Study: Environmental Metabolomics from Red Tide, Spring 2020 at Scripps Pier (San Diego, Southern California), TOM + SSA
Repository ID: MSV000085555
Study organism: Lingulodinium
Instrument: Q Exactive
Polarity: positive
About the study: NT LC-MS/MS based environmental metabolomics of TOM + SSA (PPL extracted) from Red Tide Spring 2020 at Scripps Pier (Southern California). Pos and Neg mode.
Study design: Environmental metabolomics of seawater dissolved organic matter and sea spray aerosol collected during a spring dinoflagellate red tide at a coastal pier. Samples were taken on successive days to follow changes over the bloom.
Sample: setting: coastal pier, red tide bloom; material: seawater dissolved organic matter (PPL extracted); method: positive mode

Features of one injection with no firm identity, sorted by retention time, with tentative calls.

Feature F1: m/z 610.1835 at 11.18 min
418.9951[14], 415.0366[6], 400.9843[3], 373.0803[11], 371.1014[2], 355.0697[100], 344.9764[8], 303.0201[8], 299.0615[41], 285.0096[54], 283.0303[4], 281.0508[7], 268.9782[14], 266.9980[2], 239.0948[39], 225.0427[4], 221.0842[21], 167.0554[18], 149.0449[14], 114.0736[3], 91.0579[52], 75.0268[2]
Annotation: Likely siloxane background ion. (p = 0.95)

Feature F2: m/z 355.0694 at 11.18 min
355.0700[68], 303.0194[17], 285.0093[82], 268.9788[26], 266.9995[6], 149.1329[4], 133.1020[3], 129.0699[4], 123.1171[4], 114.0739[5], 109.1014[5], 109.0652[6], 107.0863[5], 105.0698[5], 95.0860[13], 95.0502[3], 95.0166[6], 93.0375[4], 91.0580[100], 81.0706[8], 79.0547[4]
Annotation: Low-mass fragments fit 109.0652 C7H9O+, 95.0860 C7H11+, 81.0706 C6H9+. No confident formula. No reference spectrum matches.

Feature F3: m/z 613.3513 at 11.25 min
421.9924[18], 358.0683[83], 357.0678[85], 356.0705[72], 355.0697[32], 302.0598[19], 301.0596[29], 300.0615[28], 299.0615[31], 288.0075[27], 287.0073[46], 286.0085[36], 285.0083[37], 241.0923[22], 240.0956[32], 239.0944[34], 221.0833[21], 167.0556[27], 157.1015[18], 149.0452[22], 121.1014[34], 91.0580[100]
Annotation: Low-mass fragments fit 157.1015 C12H13+, 149.0452 C5H9O5+, 121.1014 C9H13+. No confident formula. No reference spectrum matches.

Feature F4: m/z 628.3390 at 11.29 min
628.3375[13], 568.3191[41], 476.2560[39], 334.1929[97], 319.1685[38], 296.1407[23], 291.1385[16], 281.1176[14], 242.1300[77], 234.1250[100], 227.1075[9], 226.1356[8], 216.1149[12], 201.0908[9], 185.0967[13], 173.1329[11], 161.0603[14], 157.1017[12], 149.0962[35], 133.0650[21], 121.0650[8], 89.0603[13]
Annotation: Losses from the precursor: C2H4O2 to 568.3191. Tentative formulas, best first: C35H51NO7P+ (score 0.74, explains 100%). If right, neutral C35H50NO7P, [M+H]+. Assuming C35H51NO7P+: assigned ions: 568.3191 C33H47NO5P+, 476.2560 C26H39NO5P+, 319.1685 C15H28O5P+, 296.1407 C15H23NO3P+, 291.1385 C20H19O2+, 281.1176 C18H17O3+, 234.1250 C10H21NO3P+, 227.1075 C15H15O2+, 201.0908 C13H13O2+, 185.0967 C13H13O+, 173.1329 C13H17+, 161.0603 C10H9O2+, 157.1017 C12H13+, 149.0962 C10H13O+, 133.0650 C9H9O+, 121.0650 C8H9O+. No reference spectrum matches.

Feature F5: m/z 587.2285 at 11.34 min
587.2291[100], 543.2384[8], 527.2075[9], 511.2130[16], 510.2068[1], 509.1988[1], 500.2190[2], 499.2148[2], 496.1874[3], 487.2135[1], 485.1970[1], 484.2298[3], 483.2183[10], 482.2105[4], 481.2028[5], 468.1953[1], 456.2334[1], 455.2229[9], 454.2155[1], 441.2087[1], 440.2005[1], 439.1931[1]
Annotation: Likely formula C35H30N4O5 ([M+H]+, ion C35H31N4O5+). (p = 0.74).
Ranked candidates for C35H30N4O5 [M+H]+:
C=CC1=C(C)c2cc3[nH]c(c(C=CC(=O)O)c3C)c3c4nc(cc5[nH]c(cc1n2)c(C)c5C=C)C(C)=C4C(=O)C3C(=O)OC (0.44)
none of these (0.56)
Peak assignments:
439.1931 = C30H23N4+
441.2087 = C30H25N4+
456.2334 = C33H30NO+
484.2298 = C34H30NO2+
485.1970 = C31H25N4O2+
487.2135 = C31H27N4O2+
496.1874 = C29H26N3O5+ (loss of C6H5N)
499.2148 = C32H27N4O2+ (loss of C3H4O3)
509.1988 = C33H25N4O2+ (loss of C2H6O3)
511.2130 = C33H27N4O2+ (loss of C2H4O3)
527.2075 = C33H27N4O3+ (loss of C2H4O2)
543.2384 = C34H31N4O3+ (loss of CO2)
587.2291 = C35H31N4O5+ (precursor)

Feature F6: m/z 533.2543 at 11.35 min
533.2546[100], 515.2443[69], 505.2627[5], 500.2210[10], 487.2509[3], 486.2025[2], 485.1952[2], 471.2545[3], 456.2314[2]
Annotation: Likely formula C33H32N4O3 ([M+H]+, ion C33H33N4O3+). Class: Tetrapyrroles and derivatives. (p = 0.81).
Peak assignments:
471.2545 = C32H31N4+ (loss of CH2O3)
487.2509 = C32H31N4O+ (loss of CH2O2)
500.2210 = C32H28N4O2+•
515.2443 = C33H31N4O2+ (loss of H2O)
533.2546 = C33H33N4O3+ (precursor)

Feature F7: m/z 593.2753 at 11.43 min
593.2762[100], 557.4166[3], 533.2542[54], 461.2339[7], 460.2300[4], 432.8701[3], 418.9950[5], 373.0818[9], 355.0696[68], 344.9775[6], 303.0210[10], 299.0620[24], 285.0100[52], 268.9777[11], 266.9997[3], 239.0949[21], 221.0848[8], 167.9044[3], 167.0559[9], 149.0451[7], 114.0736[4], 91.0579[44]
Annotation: Tentative composition C35H37N4O5+.

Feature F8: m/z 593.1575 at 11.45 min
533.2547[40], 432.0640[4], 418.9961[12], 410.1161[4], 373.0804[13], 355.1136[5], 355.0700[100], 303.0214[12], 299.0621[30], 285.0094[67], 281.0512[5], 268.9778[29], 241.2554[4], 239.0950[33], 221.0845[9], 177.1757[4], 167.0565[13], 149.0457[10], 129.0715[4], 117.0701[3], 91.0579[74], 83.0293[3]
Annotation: Likely siloxane background ion. (p = 0.95)

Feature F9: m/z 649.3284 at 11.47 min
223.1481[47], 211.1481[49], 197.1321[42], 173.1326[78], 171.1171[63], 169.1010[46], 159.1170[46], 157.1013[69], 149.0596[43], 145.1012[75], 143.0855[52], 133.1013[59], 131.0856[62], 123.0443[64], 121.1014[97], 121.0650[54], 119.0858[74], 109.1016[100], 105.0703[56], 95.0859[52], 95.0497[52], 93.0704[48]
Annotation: Low-mass fragments fit 173.1326 C13H17+, 171.1171 C13H15+, 169.1010 C13H13+, 159.1170 C12H15+, 157.1013 C12H13+, 145.1012 C11H13+, 143.0855 C11H11+, 133.1013 C10H13+, 131.0856 C10H11+, 123.0443 C7H7O2+, 121.1014 C9H13+, 121.0650 C8H9O+, 119.0858 C9H11+, 109.1016 C8H13+, 105.0703 C8H9+, 95.0859 C7H11+, 95.0497 C6H7O+, 93.0704 C7H9+. Tentative formulas, best first: C38H50O7P+ (score 0.40, explains 100%); C27H53O17+ (score 0.17, explains 100%); C28H49N4O13+ (score 0.11, explains 100%). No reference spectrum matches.

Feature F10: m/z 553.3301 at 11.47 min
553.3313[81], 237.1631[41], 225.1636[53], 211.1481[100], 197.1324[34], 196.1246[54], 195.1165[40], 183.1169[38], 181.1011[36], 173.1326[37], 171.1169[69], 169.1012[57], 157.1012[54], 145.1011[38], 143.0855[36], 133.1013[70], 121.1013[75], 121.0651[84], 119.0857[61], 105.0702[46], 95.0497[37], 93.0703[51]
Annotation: Tentative formulas, best first: C37H45O4+ (score 0.70, explains 96%). If right, neutral C37H44O4, [M+H]+. Assuming C37H45O4+: peaks explained: 225.1636 C17H21+, 211.1481 C16H19+, 197.1324 C15H17+, 195.1165 C15H15+, 183.1169 C14H15+, 181.1011 C14H13+, 173.1326 C13H17+, 171.1169 C13H15+, 169.1012 C13H13+, 157.1012 C12H13+, 145.1011 C11H13+, 143.0855 C11H11+, 133.1013 C10H13+, 121.1013 C9H13+, 121.0651 C8H9O+, 119.0857 C9H11+, 105.0702 C8H9+, 95.0497 C6H7O+, 93.0703 C7H9+. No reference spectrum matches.

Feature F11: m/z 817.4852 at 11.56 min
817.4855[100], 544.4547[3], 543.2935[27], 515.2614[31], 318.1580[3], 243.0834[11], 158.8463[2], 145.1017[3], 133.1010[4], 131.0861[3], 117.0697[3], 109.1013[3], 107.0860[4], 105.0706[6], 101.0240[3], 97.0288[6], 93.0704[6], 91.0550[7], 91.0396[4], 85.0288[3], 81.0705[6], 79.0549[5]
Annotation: Low-mass fragments fit 145.1017 C11H13+, 133.1010 C10H13+, 131.0861 C10H11+, 117.0697 C9H9+, 109.1013 C8H13+, 107.0860 C8H11+, 105.0706 C8H9+, 101.0240 C4H5O3+, 97.0288 C5H5O2+, 93.0704 C7H9+, 91.0550 C7H7+, 91.0396 C3H7O3+, 85.0288 C4H5O2+, 81.0705 C6H9+, 79.0549 C6H7+. No confident formula. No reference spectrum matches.

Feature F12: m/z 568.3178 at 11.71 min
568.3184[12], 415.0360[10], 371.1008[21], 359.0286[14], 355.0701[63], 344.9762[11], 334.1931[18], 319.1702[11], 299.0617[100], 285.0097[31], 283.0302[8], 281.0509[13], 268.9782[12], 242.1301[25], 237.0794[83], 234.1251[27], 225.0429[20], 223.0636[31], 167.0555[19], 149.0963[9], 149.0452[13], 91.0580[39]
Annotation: Low-mass fragments fit 149.0963 C10H13O+. No confident formula. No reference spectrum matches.

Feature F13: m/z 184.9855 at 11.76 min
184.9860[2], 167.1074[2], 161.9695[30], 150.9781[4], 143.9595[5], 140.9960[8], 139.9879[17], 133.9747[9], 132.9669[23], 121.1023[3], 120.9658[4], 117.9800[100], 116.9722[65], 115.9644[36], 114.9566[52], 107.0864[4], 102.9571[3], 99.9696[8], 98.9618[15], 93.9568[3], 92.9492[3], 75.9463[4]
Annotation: Likely inorganic or metal-containing ion. (p = 0.80)

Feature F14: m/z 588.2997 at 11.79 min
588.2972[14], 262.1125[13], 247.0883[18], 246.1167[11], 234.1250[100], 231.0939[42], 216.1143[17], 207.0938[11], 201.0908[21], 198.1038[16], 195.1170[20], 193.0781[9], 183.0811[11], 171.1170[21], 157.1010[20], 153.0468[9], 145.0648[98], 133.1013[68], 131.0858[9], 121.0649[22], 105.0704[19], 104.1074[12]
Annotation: Low-mass fragments fit 171.1170 C13H15+, 157.1010 C12H13+, 133.1013 C10H13+, 131.0858 C10H11+, 121.0649 C8H9O+, 105.0704 C8H9+, 104.1074 C5H14NO+. No confident formula. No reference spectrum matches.

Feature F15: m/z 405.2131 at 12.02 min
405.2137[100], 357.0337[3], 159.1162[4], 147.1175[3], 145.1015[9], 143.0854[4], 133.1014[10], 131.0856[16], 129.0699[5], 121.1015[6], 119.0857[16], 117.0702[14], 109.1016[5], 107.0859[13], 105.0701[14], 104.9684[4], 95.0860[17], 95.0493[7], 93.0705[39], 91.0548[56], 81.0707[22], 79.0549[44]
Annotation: Tentative composition C20H29N4O5+. This spectrum alone may not be enough to confirm it. (p = 0.62).
Peak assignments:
79.0549 = C6H7+
81.0707 = C6H9+
91.0548 = C7H7+
93.0705 = C7H9+
95.0493 = C6H7O+
95.0860 = C7H11+
105.0701 = C8H9+
107.0859 = C8H11+
109.1016 = C8H13+
117.0702 = C9H9+
119.0857 = C9H11+
121.1015 = C9H13+
129.0699 = C10H9+
131.0856 = C10H11+
133.1014 = C10H13+
143.0854 = C11H11+
145.1015 = C11H13+
147.1175 = C11H15+
159.1162 = C12H15+
405.2137 = C20H29N4O5+ (precursor)

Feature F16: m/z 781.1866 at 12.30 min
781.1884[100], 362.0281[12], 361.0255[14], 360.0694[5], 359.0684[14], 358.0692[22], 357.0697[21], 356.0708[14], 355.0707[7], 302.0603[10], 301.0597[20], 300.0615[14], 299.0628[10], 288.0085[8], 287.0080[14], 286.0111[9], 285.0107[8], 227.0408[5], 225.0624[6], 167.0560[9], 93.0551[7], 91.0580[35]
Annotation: Low-mass fragments fit 93.0551 C3H9O3+. No confident formula. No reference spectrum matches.

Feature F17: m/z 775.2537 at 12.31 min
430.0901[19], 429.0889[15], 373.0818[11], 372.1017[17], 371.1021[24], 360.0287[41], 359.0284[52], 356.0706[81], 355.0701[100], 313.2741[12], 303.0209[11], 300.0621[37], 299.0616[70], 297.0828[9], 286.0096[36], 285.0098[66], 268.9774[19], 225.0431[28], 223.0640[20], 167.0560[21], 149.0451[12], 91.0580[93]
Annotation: Likely siloxane background ion. (p = 0.95)

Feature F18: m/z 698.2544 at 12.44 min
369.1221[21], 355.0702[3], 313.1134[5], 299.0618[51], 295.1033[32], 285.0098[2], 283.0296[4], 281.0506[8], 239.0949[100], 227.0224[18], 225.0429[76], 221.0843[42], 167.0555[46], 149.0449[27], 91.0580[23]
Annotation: Likely siloxane background ion. (p = 0.95)

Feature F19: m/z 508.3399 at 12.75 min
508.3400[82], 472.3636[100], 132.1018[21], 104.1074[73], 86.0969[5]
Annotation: Losses from the precursor: HCl to 472.3636. Low-mass fragments fit 132.1018 C6H14NO2+, 104.1074 C5H14NO+, 86.0969 C5H12N+. No confident formula. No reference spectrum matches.

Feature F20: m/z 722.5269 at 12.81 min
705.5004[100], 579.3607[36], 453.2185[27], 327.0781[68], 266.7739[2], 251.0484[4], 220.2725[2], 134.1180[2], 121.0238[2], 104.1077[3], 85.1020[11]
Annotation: Tentative composition C45H73NO4P+. (p = 0.51).
Ranked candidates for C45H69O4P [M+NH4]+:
tris(4-nonylphenyl) phosphate, CCCCCCCCCc1ccc(OP(=O)(Oc2ccc(CCCCCCCCC)cc2)Oc2ccc(CCCCCCCCC)cc2)cc1 (0.20)
tris(2-nonylphenyl) phosphate, CCCCCCCCCc1ccccc1OP(=O)(Oc1ccccc1CCCCCCCCC)Oc1ccccc1CCCCCCCCC (0.05)
(3-nonylphenyl) bis(4-nonylphenyl) phosphate, CCCCCCCCCc1ccc(OP(=O)(Oc2ccc(CCCCCCCCC)cc2)Oc2cccc(CCCCCCCCC)c2)cc1 (0.03)
CC(C)CCCCCCc1ccc(OP(=O)(Oc2ccc(CCCCCCC(C)C)cc2)Oc2ccc(CCCCCCC(C)C)cc2)cc1 (in silico) (0.03)
none of these (0.69)
Peak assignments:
85.1020 = C6H13+
327.0781 = C18H16O4P+
453.2185 = C27H34O4P+
579.3607 = C36H52O4P+
705.5004 = C45H70O4P+ (loss of NH3)

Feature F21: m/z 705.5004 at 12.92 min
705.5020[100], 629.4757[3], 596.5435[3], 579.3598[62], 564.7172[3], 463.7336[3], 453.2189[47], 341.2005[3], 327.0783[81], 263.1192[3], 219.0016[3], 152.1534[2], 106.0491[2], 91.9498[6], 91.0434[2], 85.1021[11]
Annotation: Tentative composition C45H70O4P+. (p = 0.67).
Ranked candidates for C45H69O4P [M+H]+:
tris(2-nonylphenyl) phosphate, CCCCCCCCCc1ccccc1OP(=O)(Oc1ccccc1CCCCCCCCC)Oc1ccccc1CCCCCCCCC (0.09)
tris[2-(7-methyloctyl)phenyl] phosphate, CC(C)CCCCCCc1ccccc1OP(=O)(Oc1ccccc1CCCCCCC(C)C)Oc1ccccc1CCCCCCC(C)C (0.07)
tris(4-nonylphenyl) phosphate, CCCCCCCCCc1ccc(OP(=O)(Oc2ccc(CCCCCCCCC)cc2)Oc2ccc(CCCCCCCCC)cc2)cc1 (0.07)
CCCCCCC(C)(C)c1ccc(OP(=O)(Oc2ccc(C(C)(C)CCCCCC)cc2)Oc2ccc(C(C)(C)CCCCCC)cc2)cc1 (in silico) (0.04)
none of these (0.73)
Peak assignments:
85.1021 = C6H13+
327.0783 = C18H16O4P+
453.2189 = C27H34O4P+
579.3598 = C36H52O4P+
705.5020 = C45H70O4P+ (precursor)

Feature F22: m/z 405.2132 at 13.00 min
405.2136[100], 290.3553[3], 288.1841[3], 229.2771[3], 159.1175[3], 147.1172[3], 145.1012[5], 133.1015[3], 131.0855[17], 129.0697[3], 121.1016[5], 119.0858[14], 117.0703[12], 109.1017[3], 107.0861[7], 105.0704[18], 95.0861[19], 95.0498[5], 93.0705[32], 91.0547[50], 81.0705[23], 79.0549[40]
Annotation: Tentative composition C20H29N4O5+. This spectrum alone may not be enough to confirm it. (p = 0.55).
Peak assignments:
79.0549 = C6H7+
81.0705 = C6H9+
91.0547 = C7H7+
93.0705 = C7H9+
95.0498 = C6H7O+
95.0861 = C7H11+
105.0704 = C8H9+
107.0861 = C8H11+
109.1017 = C8H13+
117.0703 = C9H9+
119.0858 = C9H11+
121.1016 = C9H13+
129.0697 = C10H9+
131.0855 = C10H11+
133.1015 = C10H13+
145.1012 = C11H13+
147.1172 = C11H15+
159.1175 = C12H15+
405.2136 = C20H29N4O5+ (precursor)
